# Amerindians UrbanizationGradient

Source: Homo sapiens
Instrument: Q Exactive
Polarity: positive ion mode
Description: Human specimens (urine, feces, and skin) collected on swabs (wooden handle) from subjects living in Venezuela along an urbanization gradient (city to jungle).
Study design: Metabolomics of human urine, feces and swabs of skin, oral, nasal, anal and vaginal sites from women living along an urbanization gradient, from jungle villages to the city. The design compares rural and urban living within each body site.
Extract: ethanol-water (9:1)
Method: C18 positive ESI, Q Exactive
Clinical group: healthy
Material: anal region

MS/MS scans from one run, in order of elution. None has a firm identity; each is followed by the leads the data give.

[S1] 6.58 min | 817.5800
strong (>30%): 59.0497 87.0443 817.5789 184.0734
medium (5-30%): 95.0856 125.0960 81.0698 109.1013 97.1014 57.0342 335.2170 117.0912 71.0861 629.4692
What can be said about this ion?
Small ions: 109.1013 C8H13+, 97.1014 C7H13+, 95.0856 C7H11+, 87.0443 C4H7O2+, 81.0698 C6H9+, 71.0861 C5H11+, 59.0497 C3H7O+, 57.0342 C3H5O+.

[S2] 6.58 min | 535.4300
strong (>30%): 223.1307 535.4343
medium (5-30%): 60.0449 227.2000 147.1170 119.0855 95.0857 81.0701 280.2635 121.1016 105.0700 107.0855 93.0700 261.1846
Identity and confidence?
Small ions: 147.1170 C11H15+, 119.0855 C9H11+, 107.0855 C8H11+, 105.0700 C8H9+, 95.0857 C7H11+, 93.0700 C7H9+, 81.0701 C6H9+, 60.0449 C2H6NO+.

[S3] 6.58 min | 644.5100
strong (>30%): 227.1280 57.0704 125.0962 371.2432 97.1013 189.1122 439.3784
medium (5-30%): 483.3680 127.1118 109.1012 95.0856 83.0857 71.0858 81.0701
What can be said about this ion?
C36H70NO8+; most likely C36H66O8 as [M+NH4]+. No structure assigned. Class: Glycerolipids.
Assigned peaks: m/z 483.3680 C28H51O6+ | m/z 439.3784 C27H51O4+ | m/z 371.2432 C20H35O6+ | m/z 227.1280 C12H19O4+ | m/z 189.1122 C9H17O4+ | m/z 127.1118 C8H15O+ | m/z 109.1012 C8H13+ | m/z 97.1013 C7H13+ | m/z 95.0856 C7H11+ | m/z 83.0857 C6H11+ | m/z 81.0701 C6H9+ | m/z 71.0858 C5H11+ | m/z 57.0704 C4H9+

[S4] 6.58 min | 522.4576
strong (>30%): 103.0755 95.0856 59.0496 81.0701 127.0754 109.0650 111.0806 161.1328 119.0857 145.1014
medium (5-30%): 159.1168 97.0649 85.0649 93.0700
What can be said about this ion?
Small ions: 161.1328 C12H17+, 159.1168 C12H15+, 145.1014 C11H13+, 119.0857 C9H11+, 95.0856 C7H11+, 93.0700 C7H9+, 81.0701 C6H9+, 59.0496 C3H7O+.

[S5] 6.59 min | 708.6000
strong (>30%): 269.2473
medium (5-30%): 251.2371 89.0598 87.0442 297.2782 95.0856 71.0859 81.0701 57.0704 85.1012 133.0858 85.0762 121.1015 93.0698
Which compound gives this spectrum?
Candidate ion formulas, none certain: C39H82NO9+ 0.21. Small ions: 95.0856 C7H11+, 93.0698 C7H9+, 89.0598 C4H9O2+, 87.0442 C4H7O2+, 85.1012 C6H13+, 85.0762 C4H9N2+, 81.0701 C6H9+, 71.0859 C5H11+, 57.0704 C4H9+. Possible markers: 89.0598 (polyethylene glycol unit).

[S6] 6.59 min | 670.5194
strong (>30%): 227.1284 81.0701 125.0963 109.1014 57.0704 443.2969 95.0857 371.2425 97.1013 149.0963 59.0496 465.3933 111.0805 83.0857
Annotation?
Small ions: 109.1014 C8H13+, 97.1013 C7H13+, 95.0857 C7H11+, 83.0857 C6H11+, 81.0701 C6H9+, 59.0496 C3H7O+, 57.0704 C4H9+.

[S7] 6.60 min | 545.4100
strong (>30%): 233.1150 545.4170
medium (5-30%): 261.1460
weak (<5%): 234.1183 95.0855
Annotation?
Candidate ion formulas, none certain: C32H59NaO3P+ 0.22.

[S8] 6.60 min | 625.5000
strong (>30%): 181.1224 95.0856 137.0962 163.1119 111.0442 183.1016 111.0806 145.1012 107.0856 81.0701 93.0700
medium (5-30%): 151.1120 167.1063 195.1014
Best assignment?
Candidate ion formulas, none certain: C37H69O7+ 0.24. Small ions: 145.1012 C11H13+, 107.0856 C8H11+, 95.0856 C7H11+, 93.0700 C7H9+, 81.0701 C6H9+.

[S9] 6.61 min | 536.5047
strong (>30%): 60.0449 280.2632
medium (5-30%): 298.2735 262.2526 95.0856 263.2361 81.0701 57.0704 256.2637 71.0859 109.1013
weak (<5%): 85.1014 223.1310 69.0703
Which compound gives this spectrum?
The ion is C34H66NO3+.
Assigned peaks: m/z 298.2735 C18H36NO2+ | m/z 280.2632 C18H34NO+ | m/z 263.2361 C18H31O+ | m/z 262.2526 C18H32N+ | m/z 256.2637 C16H34NO+ | m/z 109.1013 C8H13+ | m/z 95.0856 C7H11+ | m/z 85.1014 C6H13+ | m/z 81.0701 C6H9+ | m/z 71.0859 C5H11+ | m/z 69.0703 C5H9+ | m/z 60.0449 C2H6NO+ | m/z 57.0704 C4H9+

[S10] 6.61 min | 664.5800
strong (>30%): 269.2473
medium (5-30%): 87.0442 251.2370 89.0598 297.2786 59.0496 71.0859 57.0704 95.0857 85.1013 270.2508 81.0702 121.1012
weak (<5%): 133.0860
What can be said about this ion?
Small ions: 95.0857 C7H11+, 89.0598 C4H9O2+, 87.0442 C4H7O2+, 85.1013 C6H13+, 81.0702 C6H9+, 71.0859 C5H11+, 59.0496 C3H7O+, 57.0704 C4H9+.

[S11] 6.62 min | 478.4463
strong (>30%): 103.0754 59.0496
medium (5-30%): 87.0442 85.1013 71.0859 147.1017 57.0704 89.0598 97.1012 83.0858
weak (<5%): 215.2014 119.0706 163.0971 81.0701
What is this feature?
Small ions: 97.1012 C7H13+, 89.0598 C4H9O2+, 87.0442 C4H7O2+, 85.1013 C6H13+, 83.0858 C6H11+, 71.0859 C5H11+, 59.0496 C3H7O+, 57.0704 C4H9+.

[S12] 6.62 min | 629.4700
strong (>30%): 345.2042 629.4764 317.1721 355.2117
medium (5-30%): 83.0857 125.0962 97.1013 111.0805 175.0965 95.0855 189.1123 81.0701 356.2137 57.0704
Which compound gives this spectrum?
Small ions: 97.1013 C7H13+, 95.0855 C7H11+, 83.0857 C6H11+, 81.0701 C6H9+, 57.0704 C4H9+.

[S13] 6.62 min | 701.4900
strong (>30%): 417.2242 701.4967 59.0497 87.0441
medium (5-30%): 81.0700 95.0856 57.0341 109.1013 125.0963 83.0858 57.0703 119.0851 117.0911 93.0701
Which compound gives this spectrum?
Small ions: 119.0851 C9H11+, 109.1013 C8H13+, 95.0856 C7H11+, 93.0701 C7H9+, 87.0441 C4H7O2+, 83.0858 C6H11+, 81.0700 C6H9+, 59.0497 C3H7O+, 57.0703 C4H9+, 57.0341 C3H5O+.

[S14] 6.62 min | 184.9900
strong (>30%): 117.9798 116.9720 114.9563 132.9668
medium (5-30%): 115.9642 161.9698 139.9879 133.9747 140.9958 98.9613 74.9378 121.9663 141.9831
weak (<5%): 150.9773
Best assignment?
Likely inorganic or metal-containing ion.

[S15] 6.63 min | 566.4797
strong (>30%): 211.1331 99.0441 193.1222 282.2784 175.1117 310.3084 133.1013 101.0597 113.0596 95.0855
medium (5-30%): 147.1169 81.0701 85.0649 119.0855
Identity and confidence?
Small ions: 147.1169 C11H15+, 119.0855 C9H11+, 95.0855 C7H11+, 81.0701 C6H9+.

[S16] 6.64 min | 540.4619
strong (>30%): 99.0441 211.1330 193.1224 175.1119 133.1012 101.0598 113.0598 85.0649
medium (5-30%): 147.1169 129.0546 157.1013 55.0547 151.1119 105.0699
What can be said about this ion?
Best ion formula, uncertain: C32H62NO5+.
Assigned peaks: m/z 211.1330 C12H19O3+ | m/z 193.1224 C12H17O2+ | m/z 175.1119 C12H15O+ | m/z 157.1013 C12H13+ | m/z 151.1119 C10H15O+ | m/z 147.1169 C11H15+ | m/z 129.0546 C6H9O3+ | m/z 113.0598 C6H9O2+ | m/z 105.0699 C8H9+ | m/z 101.0598 C5H9O2+ | m/z 99.0441 C5H7O2+ | m/z 85.0649 C5H9O+ | m/z 55.0547 C4H7+

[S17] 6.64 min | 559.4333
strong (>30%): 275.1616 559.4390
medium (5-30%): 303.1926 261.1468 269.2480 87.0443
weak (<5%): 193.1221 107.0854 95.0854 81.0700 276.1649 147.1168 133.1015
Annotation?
Best ion formula, uncertain: C33H60NaO5+.
Assigned peaks: m/z 559.4390 precursor | m/z 303.1926 C17H28NaO3+ | m/z 275.1616 C15H24NaO3+ | m/z 269.2480 C17H33O2+ | m/z 261.1468 C14H22NaO3+ | m/z 193.1221 C12H17O2+ | m/z 87.0443 C4H7O2+

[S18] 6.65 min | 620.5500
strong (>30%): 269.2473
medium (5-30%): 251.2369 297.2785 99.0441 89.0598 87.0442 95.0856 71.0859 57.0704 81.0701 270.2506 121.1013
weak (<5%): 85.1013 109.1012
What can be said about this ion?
Small ions: 95.0856 C7H11+, 89.0598 C4H9O2+, 87.0442 C4H7O2+, 81.0701 C6H9+, 71.0859 C5H11+, 57.0704 C4H9+.

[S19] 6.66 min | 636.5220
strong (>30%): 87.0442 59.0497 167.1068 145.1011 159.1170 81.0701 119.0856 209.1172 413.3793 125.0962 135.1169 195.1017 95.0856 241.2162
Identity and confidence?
Best ion formula, uncertain: C38H70NO6+. A better scan would help confirm this.
Assigned peaks: m/z 413.3793 C29H49O+ | m/z 241.2162 C15H29O2+ | m/z 209.1172 C12H17O3+ | m/z 195.1017 C11H15O3+ | m/z 167.1068 C10H15O2+ | m/z 159.1170 C12H15+ | m/z 145.1011 C11H13+ | m/z 135.1169 C10H15+ | m/z 119.0856 C9H11+ | m/z 95.0856 C7H11+ | m/z 87.0442 C4H7O2+ | m/z 81.0701 C6H9+ | m/z 59.0497 C3H7O+

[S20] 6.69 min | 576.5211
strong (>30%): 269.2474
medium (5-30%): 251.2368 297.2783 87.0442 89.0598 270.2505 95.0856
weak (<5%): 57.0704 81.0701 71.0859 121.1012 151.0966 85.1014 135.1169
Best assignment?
Candidate ion formulas, none certain: C33H70NO6+ 0.62. If right, neutral C33H66O6, [M+NH4]+. If C33H70NO6+: fragments: 297.2783 C19H37O2+, 269.2474 C17H33O2+, 251.2368 C17H31O+, 95.0856 C7H11+, 87.0442 C4H7O2+, 81.0701 C6H9+, 71.0859 C5H11+, 57.0704 C4H9+.

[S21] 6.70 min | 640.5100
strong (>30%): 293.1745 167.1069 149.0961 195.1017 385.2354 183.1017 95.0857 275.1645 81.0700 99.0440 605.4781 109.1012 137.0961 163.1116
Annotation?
Best ion formula, uncertain: C37H70NO7+. A better scan would help confirm this.
Assigned peaks: m/z 605.4781 C37H65O6+ | m/z 293.1745 C17H25O4+ | m/z 275.1645 C17H23O3+ | m/z 195.1017 C11H15O3+ | m/z 183.1017 C10H15O3+ | m/z 167.1069 C10H15O2+ | m/z 163.1116 C11H15O+ | m/z 149.0961 C10H13O+ | m/z 137.0961 C9H13O+ | m/z 109.1012 C8H13+ | m/z 99.0440 C5H7O2+ | m/z 95.0857 C7H11+ | m/z 81.0700 C6H9+

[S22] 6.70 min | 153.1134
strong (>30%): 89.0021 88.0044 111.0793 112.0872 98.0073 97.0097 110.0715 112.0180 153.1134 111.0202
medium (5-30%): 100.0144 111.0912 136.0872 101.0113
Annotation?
Best ion formula, uncertain: C7H13N4+. Much of the strong signal is not assigned to this ion.

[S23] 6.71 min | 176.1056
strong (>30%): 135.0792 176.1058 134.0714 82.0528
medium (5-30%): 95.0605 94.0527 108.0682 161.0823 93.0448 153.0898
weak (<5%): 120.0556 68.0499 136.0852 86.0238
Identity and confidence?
Best ion formula, uncertain: C9H15NNaO+. This ion alone may not settle the call.

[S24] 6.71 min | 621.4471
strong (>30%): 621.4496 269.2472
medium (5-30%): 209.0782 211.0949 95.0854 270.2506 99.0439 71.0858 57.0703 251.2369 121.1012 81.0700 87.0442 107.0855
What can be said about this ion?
Best ion formula, uncertain: C38H62NaO5+. This ion alone may not settle the call.
Assigned peaks: m/z 621.4496 precursor | m/z 269.2472 C17H33O2+ | m/z 251.2369 C17H31O+ | m/z 211.0949 C9H16NaO4+ | m/z 209.0782 C9H14NaO4+ | m/z 107.0855 C8H11+ | m/z 99.0439 C5H7O2+ | m/z 95.0854 C7H11+ | m/z 87.0442 C4H7O2+ | m/z 81.0700 C6H9+ | m/z 71.0858 C5H11+ | m/z 57.0703 C4H9+

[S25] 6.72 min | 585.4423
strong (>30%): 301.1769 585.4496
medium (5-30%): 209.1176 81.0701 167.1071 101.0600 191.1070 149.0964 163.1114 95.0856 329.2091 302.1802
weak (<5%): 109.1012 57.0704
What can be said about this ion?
Small ions: 149.0964 C10H13O+, 101.0600 C5H9O2+, 95.0856 C7H11+, 81.0701 C6H9+.

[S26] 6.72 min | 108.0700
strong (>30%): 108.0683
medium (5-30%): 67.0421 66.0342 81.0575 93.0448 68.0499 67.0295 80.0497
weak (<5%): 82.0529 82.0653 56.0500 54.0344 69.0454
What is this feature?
Small ions: 93.0448 C5H5N2+, 80.0497 C5H6N+, 68.0499 C4H6N+, 67.0295 C3H3N2+, 66.0342 C4H4N+.

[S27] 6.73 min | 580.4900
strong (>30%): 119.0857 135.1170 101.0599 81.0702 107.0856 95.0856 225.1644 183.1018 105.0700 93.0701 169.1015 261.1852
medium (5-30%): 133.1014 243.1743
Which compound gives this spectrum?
Best ion formula, uncertain: C33H67NNaO5+. This ion alone may not settle the call.
Assigned peaks: m/z 261.1852 C17H25O2+ | m/z 243.1743 C17H23O+ | m/z 225.1644 C17H21+ | m/z 183.1018 C10H15O3+ | m/z 169.1015 C13H13+ | m/z 135.1170 C10H15+ | m/z 119.0857 C9H11+ | m/z 107.0856 C8H11+ | m/z 105.0700 C8H9+ | m/z 101.0599 C5H9O2+ | m/z 95.0856 C7H11+ | m/z 93.0701 C7H9+ | m/z 81.0702 C6H9+

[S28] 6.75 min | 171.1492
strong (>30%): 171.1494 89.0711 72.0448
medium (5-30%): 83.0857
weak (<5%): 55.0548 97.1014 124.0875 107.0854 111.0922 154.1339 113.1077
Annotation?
C9H19N2O+; most likely C9H18N2O as [M+H]+. No structure assigned.
Assigned peaks: m/z 171.1494 precursor | m/z 97.1014 C7H13+ | m/z 89.0711 C3H9N2O+ | m/z 83.0857 C6H11+ | m/z 72.0448 C3H6NO+ | m/z 55.0548 C4H7+
Ranked candidates for C9H18N2O [M+H]+: 3-Cyclohexyl-1,1-dimethylurea, CN(C)C(=O)NC1CCCCC1: 28% | not listed: 72%

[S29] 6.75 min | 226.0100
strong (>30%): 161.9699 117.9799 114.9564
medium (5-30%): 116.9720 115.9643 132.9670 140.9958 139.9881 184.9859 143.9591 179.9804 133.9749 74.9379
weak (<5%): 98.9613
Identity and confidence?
Likely inorganic or metal-containing ion.
